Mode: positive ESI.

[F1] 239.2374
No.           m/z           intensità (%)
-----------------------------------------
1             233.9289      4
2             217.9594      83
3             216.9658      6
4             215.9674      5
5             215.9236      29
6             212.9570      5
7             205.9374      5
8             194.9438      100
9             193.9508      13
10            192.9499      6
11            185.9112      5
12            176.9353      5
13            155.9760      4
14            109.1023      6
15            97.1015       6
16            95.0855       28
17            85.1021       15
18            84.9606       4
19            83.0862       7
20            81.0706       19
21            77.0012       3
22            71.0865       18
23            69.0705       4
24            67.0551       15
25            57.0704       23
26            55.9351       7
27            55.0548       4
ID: Ion formula C16H31O+; adduct and structure open. Some main peaks are unassigned, so the spectrum may be mixed. RT 0.1 min.

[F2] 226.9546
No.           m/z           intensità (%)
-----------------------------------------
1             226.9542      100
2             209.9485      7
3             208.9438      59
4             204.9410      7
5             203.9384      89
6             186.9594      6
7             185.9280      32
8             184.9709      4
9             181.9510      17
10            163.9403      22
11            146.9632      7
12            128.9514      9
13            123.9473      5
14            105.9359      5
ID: Likely inorganic or metal-containing ion. RT 0.1 min.

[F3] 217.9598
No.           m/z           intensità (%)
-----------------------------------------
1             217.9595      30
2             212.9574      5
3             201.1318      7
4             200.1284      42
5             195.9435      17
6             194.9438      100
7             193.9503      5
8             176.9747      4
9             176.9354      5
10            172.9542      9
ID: Likely inorganic or metal-containing ion. RT 0.1 min.

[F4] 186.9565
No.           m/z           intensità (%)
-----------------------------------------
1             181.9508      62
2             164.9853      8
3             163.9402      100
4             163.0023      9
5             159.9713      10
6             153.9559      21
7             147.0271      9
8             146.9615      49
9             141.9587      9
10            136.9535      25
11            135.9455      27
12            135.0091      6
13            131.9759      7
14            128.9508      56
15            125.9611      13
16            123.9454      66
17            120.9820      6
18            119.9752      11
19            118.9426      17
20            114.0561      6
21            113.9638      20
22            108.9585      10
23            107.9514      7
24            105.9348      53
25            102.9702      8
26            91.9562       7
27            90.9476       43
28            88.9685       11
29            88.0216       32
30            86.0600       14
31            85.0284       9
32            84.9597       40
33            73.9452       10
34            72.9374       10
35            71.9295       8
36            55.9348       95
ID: Likely inorganic or metal-containing ion. RT 0.2 min.

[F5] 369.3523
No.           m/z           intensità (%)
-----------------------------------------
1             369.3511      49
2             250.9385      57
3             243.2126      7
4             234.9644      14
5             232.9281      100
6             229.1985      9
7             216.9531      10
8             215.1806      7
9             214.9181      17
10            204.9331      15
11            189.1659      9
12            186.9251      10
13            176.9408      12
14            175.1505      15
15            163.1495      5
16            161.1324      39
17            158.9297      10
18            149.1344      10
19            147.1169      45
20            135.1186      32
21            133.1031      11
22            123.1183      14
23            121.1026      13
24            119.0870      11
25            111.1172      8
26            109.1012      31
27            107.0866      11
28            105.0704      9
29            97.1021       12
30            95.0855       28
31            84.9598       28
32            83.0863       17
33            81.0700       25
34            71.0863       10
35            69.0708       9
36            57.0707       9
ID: Ion formula C27H45+; adduct and structure open. This scan alone may not settle the call. Some main peaks are unassigned, so the spectrum may be mixed. RT 0.2 min.

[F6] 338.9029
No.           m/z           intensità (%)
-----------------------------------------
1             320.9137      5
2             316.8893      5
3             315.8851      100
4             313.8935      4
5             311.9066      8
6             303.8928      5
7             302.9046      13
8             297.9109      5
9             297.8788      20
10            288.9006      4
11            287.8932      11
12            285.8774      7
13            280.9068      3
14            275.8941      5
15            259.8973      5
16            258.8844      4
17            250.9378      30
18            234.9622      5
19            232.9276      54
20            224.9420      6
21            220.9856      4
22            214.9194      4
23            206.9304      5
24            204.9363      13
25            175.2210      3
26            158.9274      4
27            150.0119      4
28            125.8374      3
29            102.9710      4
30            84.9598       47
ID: Likely inorganic or metal-containing ion. RT 0.2 min.

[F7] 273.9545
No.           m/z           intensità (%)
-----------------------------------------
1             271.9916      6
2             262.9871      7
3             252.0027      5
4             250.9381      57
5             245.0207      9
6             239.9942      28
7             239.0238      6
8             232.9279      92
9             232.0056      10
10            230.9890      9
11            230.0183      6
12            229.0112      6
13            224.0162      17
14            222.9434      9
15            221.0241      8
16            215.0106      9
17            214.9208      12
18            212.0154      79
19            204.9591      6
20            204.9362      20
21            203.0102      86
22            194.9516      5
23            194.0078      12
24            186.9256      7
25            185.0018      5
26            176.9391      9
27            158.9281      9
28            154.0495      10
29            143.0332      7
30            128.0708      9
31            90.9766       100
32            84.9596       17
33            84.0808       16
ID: Likely inorganic or metal-containing ion. This scan alone may not settle the call. RT 0.2 min.

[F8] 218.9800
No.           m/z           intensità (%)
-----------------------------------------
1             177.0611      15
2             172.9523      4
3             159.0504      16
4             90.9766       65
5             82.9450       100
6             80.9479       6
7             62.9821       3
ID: Likely inorganic or metal-containing ion. This scan alone may not settle the call. RT 0.2 min.

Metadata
Organism: Homo sapiens
Instrument: Q Exactive
Preparation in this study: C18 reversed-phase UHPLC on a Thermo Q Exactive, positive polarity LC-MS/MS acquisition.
Method: C18 RP-UHPLC, positive mode, Q Exactive
Material: blood plasma
Project: ONR HumanStudy
